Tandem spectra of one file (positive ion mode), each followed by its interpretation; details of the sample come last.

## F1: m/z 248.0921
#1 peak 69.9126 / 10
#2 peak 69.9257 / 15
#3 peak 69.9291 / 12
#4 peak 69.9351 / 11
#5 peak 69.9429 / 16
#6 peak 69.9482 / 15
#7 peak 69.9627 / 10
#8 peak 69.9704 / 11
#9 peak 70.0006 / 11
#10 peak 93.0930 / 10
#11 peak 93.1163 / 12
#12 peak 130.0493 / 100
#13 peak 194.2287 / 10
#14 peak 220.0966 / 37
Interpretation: Precursor loses CO to 220.0966. RT 300 s.

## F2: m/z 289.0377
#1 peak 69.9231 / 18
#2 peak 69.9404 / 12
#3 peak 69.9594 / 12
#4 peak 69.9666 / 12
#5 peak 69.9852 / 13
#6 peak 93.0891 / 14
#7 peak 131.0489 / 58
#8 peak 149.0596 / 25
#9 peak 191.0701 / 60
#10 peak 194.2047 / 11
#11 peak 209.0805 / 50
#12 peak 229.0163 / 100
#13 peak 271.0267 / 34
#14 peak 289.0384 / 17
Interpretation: Tentative composition C11H13O7S+. RT 304 s.
Assigned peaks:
  131.0489: C9H7O+ (C2H6O6S lost)
  149.0596: C9H9O2+ (C2H4O5S lost)
  191.0701: C11H11O3+ (H2O4S lost)
  209.0805: C11H13O4+ (SO3 lost)
  229.0163: C9H9O5S+ (C2H4O2 lost)
  271.0267: C11H11O6S+ (H2O lost)
  289.0384: precursor

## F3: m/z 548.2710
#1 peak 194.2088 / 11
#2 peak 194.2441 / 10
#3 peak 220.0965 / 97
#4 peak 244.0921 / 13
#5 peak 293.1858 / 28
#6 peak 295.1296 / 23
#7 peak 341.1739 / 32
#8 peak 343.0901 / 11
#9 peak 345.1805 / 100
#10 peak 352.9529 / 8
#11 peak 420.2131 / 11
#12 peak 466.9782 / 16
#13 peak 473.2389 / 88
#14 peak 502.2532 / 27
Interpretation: Precursor loses C2H5NO2 to 473.2389. RT 369 s.

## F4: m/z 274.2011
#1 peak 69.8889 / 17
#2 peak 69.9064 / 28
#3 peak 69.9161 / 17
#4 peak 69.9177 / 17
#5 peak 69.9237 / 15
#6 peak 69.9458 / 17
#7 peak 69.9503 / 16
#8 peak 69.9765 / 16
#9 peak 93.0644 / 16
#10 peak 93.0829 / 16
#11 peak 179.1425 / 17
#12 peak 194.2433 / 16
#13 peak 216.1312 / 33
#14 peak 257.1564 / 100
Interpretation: Tentative composition C14H28NO4+. Much of the strong signal is not assigned to this ion. RT 376 s.

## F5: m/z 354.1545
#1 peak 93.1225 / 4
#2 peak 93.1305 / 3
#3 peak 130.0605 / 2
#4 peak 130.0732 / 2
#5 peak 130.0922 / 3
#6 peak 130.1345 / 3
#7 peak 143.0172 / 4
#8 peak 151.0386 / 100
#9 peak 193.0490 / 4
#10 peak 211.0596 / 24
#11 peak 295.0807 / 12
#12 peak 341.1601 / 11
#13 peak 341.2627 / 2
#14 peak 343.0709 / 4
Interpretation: Tentative composition C17H24NO7+. This scan alone may not settle the call. RT 263 s.
Assigned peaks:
  151.0386: C8H7O3+
  211.0596: C10H11O5+ (C7H13NO2 lost)
  295.0807: C14H15O7+ (C3H9N lost)

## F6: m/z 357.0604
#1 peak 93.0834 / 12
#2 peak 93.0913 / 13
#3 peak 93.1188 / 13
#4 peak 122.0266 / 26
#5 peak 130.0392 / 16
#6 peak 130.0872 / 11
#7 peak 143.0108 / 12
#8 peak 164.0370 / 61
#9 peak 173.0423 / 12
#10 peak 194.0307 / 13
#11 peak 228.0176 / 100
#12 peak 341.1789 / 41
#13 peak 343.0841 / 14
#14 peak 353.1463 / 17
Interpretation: Precursor loses C5H7NO3 to 228.0176. RT 308 s.

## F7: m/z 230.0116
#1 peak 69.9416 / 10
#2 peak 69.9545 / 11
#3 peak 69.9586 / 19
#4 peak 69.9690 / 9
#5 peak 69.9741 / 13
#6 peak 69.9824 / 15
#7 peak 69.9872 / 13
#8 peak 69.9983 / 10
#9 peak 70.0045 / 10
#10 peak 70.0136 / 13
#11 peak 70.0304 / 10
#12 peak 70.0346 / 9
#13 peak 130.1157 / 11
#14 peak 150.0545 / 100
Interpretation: Tentative composition C8H8NO5S+. RT 140 s.
Assigned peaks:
  69.9741: C2NS+ (C6H8O5 lost)
  150.0545: C8H8NO2+ (SO3 lost)

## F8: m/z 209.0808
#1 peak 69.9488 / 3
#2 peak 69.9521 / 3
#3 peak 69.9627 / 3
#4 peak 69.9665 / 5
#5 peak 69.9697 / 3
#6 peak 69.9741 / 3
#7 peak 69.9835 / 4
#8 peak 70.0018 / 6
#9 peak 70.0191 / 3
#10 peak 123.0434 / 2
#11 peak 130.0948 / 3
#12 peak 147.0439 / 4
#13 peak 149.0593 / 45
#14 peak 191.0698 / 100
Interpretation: C11H13O4+; most likely C11H12O4 as [M+H]+. No structure assigned. RT 293 s.
Assigned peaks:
  147.0439: C9H7O2+ (C2H6O2 lost)
  149.0593: C9H9O2+ (C2H4O2 lost)
  191.0698: C11H11O3+ (H2O lost)

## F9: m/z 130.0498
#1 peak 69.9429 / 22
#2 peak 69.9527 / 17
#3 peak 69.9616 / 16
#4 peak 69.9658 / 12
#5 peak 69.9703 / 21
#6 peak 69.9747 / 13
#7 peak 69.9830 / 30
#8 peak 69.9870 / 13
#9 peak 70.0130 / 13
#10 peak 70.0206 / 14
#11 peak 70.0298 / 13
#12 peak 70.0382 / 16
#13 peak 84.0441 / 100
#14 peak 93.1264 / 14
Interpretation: C5H8NO3+; most likely C5H7NO3 as [M+H]+. No structure assigned. Much of the strong signal is not assigned to this ion. RT 263 s.

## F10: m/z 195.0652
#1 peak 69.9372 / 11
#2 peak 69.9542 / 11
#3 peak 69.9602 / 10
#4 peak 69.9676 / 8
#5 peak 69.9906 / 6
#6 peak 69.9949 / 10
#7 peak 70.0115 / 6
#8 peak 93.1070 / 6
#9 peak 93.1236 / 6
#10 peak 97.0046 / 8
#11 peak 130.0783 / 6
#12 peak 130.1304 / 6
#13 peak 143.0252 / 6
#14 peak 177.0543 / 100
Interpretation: C10H11O4+; most likely C10H10O4 as [M+H]+. No structure assigned. RT 295 s.
Assigned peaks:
  177.0543: C10H9O3+ (H2O lost)

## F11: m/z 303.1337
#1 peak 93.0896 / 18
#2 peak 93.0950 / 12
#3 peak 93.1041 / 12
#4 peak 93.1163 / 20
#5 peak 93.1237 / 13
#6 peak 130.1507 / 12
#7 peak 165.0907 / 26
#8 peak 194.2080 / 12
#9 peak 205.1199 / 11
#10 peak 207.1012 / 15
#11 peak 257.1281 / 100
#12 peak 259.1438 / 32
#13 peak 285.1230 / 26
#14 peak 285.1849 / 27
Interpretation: C16H19N2O4+; most likely C16H18N2O4 as [M+H]+. No structure assigned. RT 393 s.
Assigned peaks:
  165.0907: C10H13O2+ (C6H6N2O2 lost)
  207.1012: C12H15O3+ (C4H4N2O lost)
  257.1281: C15H17N2O2+ (CH2O2 lost)
  259.1438: C15H19N2O2+ (CO2 lost)
  285.1230: C16H17N2O3+ (H2O lost)

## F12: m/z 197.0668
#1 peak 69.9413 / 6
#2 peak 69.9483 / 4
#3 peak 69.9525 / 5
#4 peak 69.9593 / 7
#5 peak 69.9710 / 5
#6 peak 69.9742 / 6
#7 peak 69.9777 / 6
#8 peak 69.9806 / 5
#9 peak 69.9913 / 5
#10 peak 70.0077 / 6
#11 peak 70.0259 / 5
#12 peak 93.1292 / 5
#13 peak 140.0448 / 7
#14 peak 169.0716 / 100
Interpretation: C7H9N4O3+; most likely C7H8N4O3 as [M+H]+. No structure assigned. RT 149 s.
Structure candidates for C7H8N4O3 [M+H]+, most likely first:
  1,3-dimethyluric acid, Cn1c(=O)c2[nH]c(=O)[nH]c2n(C)c1=O 0.44
  1,7-dimethyluric acid, Cn1c(=O)[nH]c2[nH]c(=O)n(C)c2c1=O 0.07
  6,8-dihydroxy-3,7-dimethylpurin-2-one, Cn1c(=O)[nH]c(=O)c2c1[nH]c(=O)n2C 0.07
  other 0.42
Assigned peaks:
  69.9913: C2NO2+ (C5H9N3O lost)
  140.0448: C5H6N3O2+ (C2H3NO lost)
  169.0716: C6H9N4O2+ (CO lost)

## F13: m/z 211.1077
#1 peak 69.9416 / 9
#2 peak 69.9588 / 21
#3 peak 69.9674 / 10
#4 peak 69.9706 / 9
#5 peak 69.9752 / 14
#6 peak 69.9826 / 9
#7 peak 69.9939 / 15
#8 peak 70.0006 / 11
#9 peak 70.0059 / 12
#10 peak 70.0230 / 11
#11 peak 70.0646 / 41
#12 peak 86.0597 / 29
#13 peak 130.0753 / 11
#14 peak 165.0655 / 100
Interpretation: C10H15N2O3+; most likely C10H14N2O3 as [M+H]+. No structure assigned. RT 119 s.
Assigned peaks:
  70.0646: C4H8N+ (C6H7NO3 lost)
  86.0597: C4H8NO+ (C6H7NO2 lost)
  165.0655: C8H9N2O2+ (C2H6O lost)

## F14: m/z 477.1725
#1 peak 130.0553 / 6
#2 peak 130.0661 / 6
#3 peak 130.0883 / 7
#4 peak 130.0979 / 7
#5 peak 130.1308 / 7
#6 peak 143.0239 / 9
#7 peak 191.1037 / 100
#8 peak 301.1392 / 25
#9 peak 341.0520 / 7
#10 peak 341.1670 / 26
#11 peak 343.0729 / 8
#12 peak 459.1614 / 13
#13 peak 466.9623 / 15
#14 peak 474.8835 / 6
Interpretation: Tentative composition C22H30NaO10+. This scan alone may not settle the call. RT 242 s.
Assigned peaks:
  191.1037: C10H16NaO2+
  459.1614: C22H28NaO9+ (H2O lost)

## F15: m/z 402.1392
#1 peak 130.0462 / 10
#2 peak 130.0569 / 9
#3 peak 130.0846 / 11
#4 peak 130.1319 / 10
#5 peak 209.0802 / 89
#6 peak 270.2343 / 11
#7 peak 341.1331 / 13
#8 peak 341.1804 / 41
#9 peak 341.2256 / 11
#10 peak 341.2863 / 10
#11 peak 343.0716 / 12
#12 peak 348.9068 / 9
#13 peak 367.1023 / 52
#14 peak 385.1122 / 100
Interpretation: Tentative composition C17H24NO10+. RT 293 s.
Assigned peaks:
  209.0802: C11H13O4+ (C6H11NO6 lost)
  367.1023: C17H19O9+ (H2O + NH3 lost)
  385.1122: C17H21O10+ (NH3 lost)

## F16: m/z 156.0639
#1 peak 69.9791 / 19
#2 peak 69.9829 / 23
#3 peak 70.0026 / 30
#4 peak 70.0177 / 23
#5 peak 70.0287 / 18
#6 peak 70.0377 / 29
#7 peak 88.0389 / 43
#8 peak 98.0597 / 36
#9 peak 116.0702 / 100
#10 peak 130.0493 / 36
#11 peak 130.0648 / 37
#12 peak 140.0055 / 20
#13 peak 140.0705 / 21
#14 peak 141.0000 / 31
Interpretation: Unassigned. RT 81 s.

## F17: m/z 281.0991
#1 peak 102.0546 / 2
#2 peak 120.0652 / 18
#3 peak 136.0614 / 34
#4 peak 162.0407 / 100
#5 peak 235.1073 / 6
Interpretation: Tentatively 3-hydroxy-2-(7H-purin-6-ylcarbamoylamino)butanoic acid, CC(O)C(NC(=O)Nc1ncnc2nc[nH]c12)C(=O)O (C10H12N6O4, [M+H]+). RT 256 s.
Structure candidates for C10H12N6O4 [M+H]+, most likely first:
  3-hydroxy-2-(7H-purin-6-ylcarbamoylamino)butanoic acid, CC(O)C(NC(=O)Nc1ncnc2nc[nH]c12)C(=O)O 0.65
  other 0.35
Assigned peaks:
  120.0652: C4H10NO3+ (C6H3N5O lost)
  136.0614: C5H6N5+ (C5H7NO4 lost)
  162.0407: C6H4N5O+ (C4H9NO3 lost)

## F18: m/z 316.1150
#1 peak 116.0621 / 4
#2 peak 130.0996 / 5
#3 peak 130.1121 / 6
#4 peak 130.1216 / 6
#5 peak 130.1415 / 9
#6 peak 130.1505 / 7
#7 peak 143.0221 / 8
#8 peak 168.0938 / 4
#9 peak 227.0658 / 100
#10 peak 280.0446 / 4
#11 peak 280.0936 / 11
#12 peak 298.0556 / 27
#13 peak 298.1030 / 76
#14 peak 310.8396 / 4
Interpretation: Precursor loses H2O to 298.1030, 2 H2O to 280.0936. RT 85 s.

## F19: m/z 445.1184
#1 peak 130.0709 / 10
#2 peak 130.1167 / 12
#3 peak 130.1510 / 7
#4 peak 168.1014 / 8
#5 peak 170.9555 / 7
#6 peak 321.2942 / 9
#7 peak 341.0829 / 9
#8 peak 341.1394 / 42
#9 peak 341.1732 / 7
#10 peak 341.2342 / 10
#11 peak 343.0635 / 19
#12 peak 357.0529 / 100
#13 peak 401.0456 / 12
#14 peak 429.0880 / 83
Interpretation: Tentative composition C22H23Cl2N4O2+. RT 225 s.

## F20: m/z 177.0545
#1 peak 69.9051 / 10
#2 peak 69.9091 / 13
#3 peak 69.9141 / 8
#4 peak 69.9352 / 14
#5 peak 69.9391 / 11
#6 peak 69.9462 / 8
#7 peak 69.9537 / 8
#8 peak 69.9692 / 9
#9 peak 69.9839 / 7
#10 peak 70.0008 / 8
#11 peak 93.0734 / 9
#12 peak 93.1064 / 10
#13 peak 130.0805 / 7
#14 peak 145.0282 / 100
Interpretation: C10H9O3+; most likely C10H8O3 as [M+H]+. No structure assigned. RT 311 s.
Assigned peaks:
  145.0282: C9H5O2+ (CH4O lost)

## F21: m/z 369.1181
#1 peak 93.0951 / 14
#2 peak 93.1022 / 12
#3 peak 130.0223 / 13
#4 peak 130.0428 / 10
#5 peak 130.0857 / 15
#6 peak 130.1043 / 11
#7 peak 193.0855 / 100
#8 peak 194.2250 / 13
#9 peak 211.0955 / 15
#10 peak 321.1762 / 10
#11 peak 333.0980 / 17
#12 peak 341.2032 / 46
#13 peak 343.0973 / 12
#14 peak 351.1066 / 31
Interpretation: Tentative composition C17H21O9+. RT 390 s.

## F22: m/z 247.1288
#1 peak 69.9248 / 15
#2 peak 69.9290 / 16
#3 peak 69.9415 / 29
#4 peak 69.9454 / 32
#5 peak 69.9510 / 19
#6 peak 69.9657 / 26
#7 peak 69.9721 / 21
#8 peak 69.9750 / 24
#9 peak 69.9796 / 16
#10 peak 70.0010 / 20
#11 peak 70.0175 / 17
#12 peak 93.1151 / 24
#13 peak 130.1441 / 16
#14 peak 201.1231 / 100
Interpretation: Tentative composition C10H19N2O5+. This scan alone may not settle the call. Much of the strong signal is not assigned to this ion. RT 172 s.

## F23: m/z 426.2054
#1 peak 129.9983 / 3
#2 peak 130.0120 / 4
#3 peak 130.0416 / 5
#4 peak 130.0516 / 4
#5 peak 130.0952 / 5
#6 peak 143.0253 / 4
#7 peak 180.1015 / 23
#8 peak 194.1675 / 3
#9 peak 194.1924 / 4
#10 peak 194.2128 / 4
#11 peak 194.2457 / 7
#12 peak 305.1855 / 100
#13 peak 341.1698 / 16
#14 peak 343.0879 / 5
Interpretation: Tentative composition C20H32N3O5S+. RT 384 s.
Assigned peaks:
  180.1015: C10H14NO2+
  305.1855: C17H25N2O3+ (C3H7NO2S lost)

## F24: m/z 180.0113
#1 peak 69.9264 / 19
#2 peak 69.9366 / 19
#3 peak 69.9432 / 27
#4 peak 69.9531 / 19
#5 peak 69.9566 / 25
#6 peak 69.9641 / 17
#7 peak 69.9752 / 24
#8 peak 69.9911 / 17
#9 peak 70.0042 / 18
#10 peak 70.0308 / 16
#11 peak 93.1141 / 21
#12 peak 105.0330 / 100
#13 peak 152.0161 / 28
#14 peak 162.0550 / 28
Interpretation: Tentative composition C8H6NO2S+. Possibly formed in the source. Much of the strong signal is not assigned to this ion. RT 263 s.

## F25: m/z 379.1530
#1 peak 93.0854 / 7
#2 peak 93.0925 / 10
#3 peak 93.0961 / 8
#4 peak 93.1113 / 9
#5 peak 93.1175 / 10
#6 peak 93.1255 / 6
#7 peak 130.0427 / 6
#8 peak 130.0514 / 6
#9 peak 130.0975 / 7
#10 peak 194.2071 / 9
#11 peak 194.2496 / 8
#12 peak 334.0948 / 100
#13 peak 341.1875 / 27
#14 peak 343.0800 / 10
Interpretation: Precursor loses C2H7N to 334.0948. RT 305 s.

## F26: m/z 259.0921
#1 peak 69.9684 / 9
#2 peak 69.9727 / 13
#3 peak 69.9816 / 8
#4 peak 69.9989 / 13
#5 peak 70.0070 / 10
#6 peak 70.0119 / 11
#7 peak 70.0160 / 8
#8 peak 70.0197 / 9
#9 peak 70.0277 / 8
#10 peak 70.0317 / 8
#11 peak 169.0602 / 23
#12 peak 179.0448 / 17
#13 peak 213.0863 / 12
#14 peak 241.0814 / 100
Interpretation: C10H15N2O6+; most likely C10H14N2O6 as [M+H]+. No structure assigned. RT 81 s.
Structure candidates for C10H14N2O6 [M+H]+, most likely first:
  O=C(O)CCC1N=C(O)C(CCC(=O)O)N=C1O 0.20
  1-Methylpseudouridine, Cn1cc(C2OC(CO)C(O)C2O)c(=O)[nH]c1=O 0.12
  other 0.68
Assigned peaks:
  70.0277: C3H4NO+ (C7H11NO5 lost)
  169.0602: C7H9N2O3+ (C3H6O3 lost)
  179.0448: C8H7N2O3+ (C2H8O3 lost)
  213.0863: C9H13N2O4+ (CH2O2 lost)
  241.0814: C10H13N2O5+ (H2O lost)

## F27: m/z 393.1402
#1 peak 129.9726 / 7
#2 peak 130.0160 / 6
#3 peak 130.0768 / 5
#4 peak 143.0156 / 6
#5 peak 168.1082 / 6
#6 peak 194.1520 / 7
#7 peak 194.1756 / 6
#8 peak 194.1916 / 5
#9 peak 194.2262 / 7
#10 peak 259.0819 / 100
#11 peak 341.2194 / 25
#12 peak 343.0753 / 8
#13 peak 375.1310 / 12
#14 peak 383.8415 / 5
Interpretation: Tentative composition C17H21N4O7+. Class: Pteridines and derivatives. RT 328 s.
Structure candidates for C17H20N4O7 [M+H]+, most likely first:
  Riboflavol, Cc1cc2nc3c(=O)n(O)c(=O)nc-3n(CC(O)C(O)C(O)CO)c2cc1C 0.21
  Cc1cc2nc3c(=O)[nH]c(=O)nc-3n(CC(O)C(O)C(O)CO)c2cc1CO 0.18
  COc1cc2c(cc1C)nc1c(=O)[nH]c(=O)nc-1n2CC(O)C(O)C(O)CO 0.06
  other 0.55
Assigned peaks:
  259.0819: C12H11N4O3+ (C5H10O4 lost)

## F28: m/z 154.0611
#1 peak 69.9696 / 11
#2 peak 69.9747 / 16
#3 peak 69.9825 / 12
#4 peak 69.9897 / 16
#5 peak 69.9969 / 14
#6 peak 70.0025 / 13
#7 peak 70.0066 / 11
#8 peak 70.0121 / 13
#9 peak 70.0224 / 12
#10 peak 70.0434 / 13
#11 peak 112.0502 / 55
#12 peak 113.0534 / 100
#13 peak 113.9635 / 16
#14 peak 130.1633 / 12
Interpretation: Tentative composition C6H8N3O2+. Much of the strong signal is not assigned to this ion. RT 129 s.

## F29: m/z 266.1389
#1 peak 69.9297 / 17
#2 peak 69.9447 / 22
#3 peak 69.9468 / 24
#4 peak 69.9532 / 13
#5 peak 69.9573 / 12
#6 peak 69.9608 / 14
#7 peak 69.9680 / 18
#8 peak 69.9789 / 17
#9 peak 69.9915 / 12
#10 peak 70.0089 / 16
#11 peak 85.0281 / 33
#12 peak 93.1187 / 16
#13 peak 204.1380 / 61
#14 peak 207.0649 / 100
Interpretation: Tentative composition C14H20NO4+. Much of the strong signal is not assigned to this ion. RT 285 s.

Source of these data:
Species: Homo sapiens
Mass spectrometer: LTQ Orbitrap
Study design: Postprandial urine metabolomics in a randomized, single-blinded, two-arm trial of bilberry (Vaccinium myrtillus) and blueberry (Vaccinium corymbosum) supplements. Urine was collected at baseline and several times after intake to follow metabolite kinetics. The data were used to test feature-based molecular networking with nutrition-specific spectral libraries.
Method: positive ionization, DDA, LTQ Orbitrap
Time: 240 min
Treatment: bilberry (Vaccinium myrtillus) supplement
Material: urine
Project: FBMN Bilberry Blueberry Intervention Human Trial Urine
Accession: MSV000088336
